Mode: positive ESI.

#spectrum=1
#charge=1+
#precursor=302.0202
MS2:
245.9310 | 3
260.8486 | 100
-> Likely inorganic or metal-containing ion. tR 22.5 min. Energy setting: 35.

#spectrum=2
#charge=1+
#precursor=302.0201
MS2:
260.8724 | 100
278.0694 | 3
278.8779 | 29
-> Likely inorganic or metal-containing ion. tR 22.6 min. Energy setting: 35.

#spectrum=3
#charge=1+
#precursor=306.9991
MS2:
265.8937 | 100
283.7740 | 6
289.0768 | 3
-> Likely inorganic or metal-containing ion. tR 22.6 min. Energy setting: 35.

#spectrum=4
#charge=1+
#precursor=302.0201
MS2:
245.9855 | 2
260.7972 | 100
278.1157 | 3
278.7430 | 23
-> Likely inorganic or metal-containing ion. tR 22.6 min. Energy setting: 35.

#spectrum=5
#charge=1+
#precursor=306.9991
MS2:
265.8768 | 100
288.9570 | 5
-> Likely inorganic or metal-containing ion. tR 22.6 min. Energy setting: 35.

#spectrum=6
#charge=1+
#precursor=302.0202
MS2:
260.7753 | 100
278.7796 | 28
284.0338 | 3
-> Likely inorganic or metal-containing ion. tR 22.6 min. Energy setting: 35.

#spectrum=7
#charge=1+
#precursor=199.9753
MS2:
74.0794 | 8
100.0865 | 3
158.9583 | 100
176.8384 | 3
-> Likely inorganic or metal-containing ion. The spectrum may be mixed. tR 22.7 min. Energy setting: 35.

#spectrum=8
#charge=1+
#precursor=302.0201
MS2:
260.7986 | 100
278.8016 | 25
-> Likely inorganic or metal-containing ion. tR 22.7 min. Energy setting: 35.

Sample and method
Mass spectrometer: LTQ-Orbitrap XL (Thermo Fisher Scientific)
Sample: a blank or control run
Title: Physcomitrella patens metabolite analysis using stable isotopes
